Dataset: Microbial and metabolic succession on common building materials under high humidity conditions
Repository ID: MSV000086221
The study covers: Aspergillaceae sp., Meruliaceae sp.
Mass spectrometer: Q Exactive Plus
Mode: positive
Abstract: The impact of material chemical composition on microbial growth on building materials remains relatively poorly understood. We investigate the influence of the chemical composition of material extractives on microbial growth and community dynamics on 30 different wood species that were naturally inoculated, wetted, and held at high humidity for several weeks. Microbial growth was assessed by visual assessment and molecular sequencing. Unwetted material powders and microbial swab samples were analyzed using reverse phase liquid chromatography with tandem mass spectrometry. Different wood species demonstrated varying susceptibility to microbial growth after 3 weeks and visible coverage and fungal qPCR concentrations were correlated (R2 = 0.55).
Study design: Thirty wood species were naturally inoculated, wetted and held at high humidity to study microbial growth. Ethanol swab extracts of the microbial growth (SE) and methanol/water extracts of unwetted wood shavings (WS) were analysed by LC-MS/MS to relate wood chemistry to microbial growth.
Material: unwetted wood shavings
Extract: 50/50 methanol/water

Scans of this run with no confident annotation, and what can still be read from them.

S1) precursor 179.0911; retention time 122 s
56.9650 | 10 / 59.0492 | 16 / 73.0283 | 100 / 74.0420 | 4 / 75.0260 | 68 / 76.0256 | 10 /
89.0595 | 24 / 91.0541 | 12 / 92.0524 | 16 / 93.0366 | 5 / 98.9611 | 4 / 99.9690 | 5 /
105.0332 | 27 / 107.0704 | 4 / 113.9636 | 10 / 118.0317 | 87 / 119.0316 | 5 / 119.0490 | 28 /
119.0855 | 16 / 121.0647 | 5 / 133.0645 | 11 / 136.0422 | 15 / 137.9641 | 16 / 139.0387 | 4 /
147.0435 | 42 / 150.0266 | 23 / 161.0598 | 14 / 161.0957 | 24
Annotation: Tentative composition C7H15O5+. Much of the strong signal is not assigned to this ion.

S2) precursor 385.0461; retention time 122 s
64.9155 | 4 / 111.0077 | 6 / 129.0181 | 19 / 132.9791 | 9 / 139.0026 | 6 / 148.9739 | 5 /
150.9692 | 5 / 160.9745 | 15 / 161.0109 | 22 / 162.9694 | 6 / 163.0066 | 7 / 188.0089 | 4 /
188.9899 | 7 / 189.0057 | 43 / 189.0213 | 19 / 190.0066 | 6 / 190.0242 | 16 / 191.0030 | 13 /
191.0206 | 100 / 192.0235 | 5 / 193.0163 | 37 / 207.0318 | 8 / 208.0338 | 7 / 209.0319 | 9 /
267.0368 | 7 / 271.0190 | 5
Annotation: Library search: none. Tentative formulas, best first: C16H12F3N2O4S+ (100% of fragment height). Fragments with one fitting formula: 111.0077 C5H3O3+.

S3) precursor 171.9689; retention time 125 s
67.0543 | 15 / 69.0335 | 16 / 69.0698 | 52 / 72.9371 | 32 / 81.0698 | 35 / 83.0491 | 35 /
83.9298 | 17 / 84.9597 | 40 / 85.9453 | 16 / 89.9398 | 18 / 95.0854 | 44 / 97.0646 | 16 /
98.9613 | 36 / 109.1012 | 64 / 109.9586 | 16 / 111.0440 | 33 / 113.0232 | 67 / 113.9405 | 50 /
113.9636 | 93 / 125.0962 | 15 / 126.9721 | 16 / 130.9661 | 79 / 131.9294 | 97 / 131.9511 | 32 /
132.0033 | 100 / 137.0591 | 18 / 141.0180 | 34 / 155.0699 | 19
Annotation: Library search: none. No formula scored well.

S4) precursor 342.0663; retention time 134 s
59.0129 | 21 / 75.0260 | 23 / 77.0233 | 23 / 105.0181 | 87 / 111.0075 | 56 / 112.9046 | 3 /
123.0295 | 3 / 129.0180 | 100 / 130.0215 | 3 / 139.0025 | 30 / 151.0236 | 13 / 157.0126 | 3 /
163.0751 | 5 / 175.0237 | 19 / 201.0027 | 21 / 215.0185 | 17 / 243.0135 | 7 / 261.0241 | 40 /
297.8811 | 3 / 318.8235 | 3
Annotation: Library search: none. Tentative formulas, best first: C10H16NO12+ (86% of fragment height); C11H20NO7S2+ (92% of fragment height). If C10H16NO12+: main product ions: 261.0241 C9H9O9+, 243.0135 C9H7O8+, 215.0185 C8H7O7+, 201.0027 C7H5O7+, 175.0237 C6H7O6+, 151.0236 C4H7O6+, 129.0180 C5H5O4+, 111.0075 C5H3O3+, 105.0181 C3H5O4+, 77.0233 C2H5O3+, 59.0129 C2H3O2+.

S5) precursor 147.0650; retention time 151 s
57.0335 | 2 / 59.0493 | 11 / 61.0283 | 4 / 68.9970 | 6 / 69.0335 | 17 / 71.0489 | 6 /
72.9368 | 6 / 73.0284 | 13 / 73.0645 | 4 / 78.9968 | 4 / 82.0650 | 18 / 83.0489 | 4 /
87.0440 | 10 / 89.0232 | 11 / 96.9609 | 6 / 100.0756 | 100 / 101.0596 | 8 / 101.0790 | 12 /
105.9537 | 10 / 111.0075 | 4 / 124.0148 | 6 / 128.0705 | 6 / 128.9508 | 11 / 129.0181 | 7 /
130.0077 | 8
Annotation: Ion C6H11O4+, likely [M+H]+ of C6H10O4; structure open.

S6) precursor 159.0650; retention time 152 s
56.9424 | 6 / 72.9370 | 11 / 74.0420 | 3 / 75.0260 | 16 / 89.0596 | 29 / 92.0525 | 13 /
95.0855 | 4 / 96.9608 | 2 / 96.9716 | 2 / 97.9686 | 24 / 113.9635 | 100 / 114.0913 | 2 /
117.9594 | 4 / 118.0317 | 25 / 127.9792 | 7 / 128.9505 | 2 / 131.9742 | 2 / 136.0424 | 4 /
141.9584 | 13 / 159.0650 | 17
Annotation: Composition C7H11O4+; not identified further. This ion alone may not settle the call. Much of the strong signal is not assigned to this ion.

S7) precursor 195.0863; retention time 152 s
69.0333 | 4 / 71.0490 | 5 C4H7O+ (loss of C3H8O5) / 81.0333 | 100 C5H5O+ (loss of C2H10O5) / 82.0366 | 3 / 83.9295 | 3 / 85.0282 | 6 C4H5O2+ (loss of C3H10O4) /
85.9452 | 3 / 89.0596 | 9 C4H9O2+ (loss of C3H6O4) / 95.0854 | 2 / 99.0439 | 4 / 108.9612 | 3 / 109.0283 | 26 C6H5O2+ (loss of CH10O4) /
109.9582 | 5 / 113.9403 | 7 / 113.9637 | 8 / 125.9641 | 3 / 126.9717 | 5 / 127.0386 | 5 C6H7O3+ (loss of CH8O3) /
131.9509 | 3 / 133.0857 | 3 / 135.0437 | 5 / 153.9483 | 3 / 154.9673 | 4 / 163.0387 | 6 /
163.0749 | 20 / 177.0908 | 8 / 177.1635 | 6 / 195.0873 | 4 C7H15O6+ (precursor)
Annotation: [M+H]+ of C7H14O6; a weak lead is Quebrachitol, COC1C(O)C(O)C(O)C(O)C1O or something close to it. Confidence 0.50.
Structure candidates for C7H14O6 [M+H]+, most likely first: Quebrachitol, COC1C(O)C(O)C(O)C(O)C1O (21%); none of these (79%)

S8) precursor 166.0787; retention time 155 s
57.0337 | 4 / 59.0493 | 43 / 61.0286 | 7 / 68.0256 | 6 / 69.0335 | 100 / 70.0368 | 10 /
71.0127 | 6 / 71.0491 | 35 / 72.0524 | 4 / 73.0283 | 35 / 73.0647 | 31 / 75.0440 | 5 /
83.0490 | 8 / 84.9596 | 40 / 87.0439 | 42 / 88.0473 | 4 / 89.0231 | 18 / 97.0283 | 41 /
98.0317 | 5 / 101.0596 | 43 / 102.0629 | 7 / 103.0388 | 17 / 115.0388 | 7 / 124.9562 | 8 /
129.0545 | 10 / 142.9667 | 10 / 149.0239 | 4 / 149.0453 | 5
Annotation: Ion C6H13O5+, likely [M+H]+ of C6H12O5; structure open. The selected precursor is its M+1 isotope peak. Confidence 0.91.

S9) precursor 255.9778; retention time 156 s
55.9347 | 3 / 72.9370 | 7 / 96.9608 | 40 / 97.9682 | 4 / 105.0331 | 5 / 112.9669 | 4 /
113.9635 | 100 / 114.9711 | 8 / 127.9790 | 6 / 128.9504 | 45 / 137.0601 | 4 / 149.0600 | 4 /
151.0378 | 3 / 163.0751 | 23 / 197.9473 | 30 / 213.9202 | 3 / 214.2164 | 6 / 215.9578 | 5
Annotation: Reads as inorganic or metal-containing ion. Confidence 0.65.

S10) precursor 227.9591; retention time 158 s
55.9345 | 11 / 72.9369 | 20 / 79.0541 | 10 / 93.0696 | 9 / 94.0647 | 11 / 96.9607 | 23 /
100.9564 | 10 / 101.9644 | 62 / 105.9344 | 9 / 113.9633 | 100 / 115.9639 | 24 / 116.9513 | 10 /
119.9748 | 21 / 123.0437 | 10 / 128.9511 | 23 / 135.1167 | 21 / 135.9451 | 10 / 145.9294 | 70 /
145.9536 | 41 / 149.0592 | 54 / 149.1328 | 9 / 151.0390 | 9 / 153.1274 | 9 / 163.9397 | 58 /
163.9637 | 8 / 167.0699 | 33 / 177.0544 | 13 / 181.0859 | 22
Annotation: Reads as inorganic or metal-containing ion. Confidence 0.80.

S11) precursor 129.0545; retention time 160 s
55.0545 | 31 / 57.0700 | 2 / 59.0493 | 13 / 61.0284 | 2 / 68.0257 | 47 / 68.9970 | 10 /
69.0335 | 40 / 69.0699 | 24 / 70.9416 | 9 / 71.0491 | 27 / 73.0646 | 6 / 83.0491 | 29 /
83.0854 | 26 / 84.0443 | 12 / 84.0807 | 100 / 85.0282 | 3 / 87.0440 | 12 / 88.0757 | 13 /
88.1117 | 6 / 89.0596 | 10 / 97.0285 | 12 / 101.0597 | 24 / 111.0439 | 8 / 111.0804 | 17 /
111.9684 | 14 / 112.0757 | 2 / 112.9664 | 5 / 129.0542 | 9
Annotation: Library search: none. No formula scored well. Mass differences fit CO to 101.0597, CH2O2 to 83.0491, C2H4O2 to 69.0335, C2H2O3 to 55.0545. Fragments with one fitting formula: 97.0285 C5H5O2+, 89.0596 C4H9O2+, 87.0440 C4H7O2+, 84.0443 C4H6NO+, 69.0699 C5H9+, 59.0493 C3H7O+, 55.0545 C4H7+.

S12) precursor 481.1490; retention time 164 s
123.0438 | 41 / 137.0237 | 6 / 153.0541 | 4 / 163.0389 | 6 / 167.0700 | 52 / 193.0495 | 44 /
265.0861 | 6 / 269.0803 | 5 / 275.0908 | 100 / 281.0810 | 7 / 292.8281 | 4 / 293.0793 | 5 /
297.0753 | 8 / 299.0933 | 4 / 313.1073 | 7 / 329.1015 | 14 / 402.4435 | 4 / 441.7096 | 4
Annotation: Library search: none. Tentative formulas, best first: C26H25O9+ (87% of fragment height). If C26H25O9+: fragment formulas: 329.1015 C18H17O6+, 313.1073 C18H17O5+, 297.0753 C17H13O5+, 293.0793 C18H13O4+, 281.0810 C17H13O4+, 275.0908 C15H15O5+, 269.0803 C16H13O4+, 265.0861 C17H13O3+, 193.0495 C10H9O4+, 167.0700 C9H11O3+, 163.0389 C9H7O3+, 137.0237 C7H5O3+, 123.0438 C7H7O2+.

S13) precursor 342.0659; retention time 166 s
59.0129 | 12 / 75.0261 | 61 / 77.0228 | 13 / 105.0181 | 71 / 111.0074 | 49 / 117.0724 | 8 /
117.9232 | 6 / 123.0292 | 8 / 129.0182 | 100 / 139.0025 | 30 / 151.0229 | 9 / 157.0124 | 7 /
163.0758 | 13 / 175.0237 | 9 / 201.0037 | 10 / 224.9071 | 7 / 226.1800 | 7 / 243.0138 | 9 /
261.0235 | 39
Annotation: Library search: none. No formula scored well. Fragments with one fitting formula: 111.0074 C5H3O3+, 105.0181 C3H5O4+, 77.0228 C2H5O3+, 59.0129 C2H3O2+.

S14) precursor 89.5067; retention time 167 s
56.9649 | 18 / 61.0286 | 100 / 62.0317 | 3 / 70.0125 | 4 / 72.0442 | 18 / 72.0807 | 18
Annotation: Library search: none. No formula scored well.

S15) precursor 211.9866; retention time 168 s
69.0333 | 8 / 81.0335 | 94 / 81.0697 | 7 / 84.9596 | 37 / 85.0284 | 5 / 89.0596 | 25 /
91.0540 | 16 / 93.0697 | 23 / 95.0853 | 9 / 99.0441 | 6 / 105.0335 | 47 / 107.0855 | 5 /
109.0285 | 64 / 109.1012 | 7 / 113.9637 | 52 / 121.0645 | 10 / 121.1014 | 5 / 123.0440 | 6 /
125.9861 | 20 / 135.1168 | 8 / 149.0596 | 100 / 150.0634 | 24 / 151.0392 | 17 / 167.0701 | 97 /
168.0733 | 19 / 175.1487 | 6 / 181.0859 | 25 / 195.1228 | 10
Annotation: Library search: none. No formula scored well. Mass differences fit C3H2O3 to 125.9861.

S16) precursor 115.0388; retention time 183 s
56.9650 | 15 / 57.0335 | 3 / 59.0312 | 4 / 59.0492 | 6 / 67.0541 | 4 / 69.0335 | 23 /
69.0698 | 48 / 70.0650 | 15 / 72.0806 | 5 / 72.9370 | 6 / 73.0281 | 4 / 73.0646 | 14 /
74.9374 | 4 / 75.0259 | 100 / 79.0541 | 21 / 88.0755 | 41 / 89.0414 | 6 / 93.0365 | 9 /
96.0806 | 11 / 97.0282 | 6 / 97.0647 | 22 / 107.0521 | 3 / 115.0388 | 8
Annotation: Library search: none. No formula scored well. Mass differences fit CH2O2 to 69.0335. Fragments with one fitting formula: 59.0492 C3H7O+.

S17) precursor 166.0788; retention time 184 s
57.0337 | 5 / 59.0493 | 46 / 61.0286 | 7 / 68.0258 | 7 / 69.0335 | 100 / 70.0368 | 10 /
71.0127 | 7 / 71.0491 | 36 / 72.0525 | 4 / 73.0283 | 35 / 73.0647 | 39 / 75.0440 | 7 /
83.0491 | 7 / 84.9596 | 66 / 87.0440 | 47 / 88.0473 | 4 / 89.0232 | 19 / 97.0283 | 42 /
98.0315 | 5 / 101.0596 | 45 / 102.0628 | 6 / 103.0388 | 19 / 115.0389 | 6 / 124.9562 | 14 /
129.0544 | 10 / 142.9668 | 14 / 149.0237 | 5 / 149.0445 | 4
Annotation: Ion C6H13O5+, likely [M+H]+ of C6H12O5; structure open. The selected precursor is its M+1 isotope peak. Confidence 0.87.

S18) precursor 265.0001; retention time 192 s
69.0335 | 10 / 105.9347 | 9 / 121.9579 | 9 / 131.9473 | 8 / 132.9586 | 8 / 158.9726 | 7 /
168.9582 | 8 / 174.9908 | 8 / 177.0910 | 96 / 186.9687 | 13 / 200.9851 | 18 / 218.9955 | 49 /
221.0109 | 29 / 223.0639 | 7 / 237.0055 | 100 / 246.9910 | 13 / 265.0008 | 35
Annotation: Likely iron adduct ion: FeC7H13O7+. Confidence 0.80.

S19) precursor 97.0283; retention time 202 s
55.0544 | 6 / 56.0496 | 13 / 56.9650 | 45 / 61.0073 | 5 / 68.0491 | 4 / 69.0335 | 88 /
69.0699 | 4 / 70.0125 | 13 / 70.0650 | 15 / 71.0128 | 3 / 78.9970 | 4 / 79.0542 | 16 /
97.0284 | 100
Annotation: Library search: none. No formula scored well. Mass differences fit CO to 69.0335.
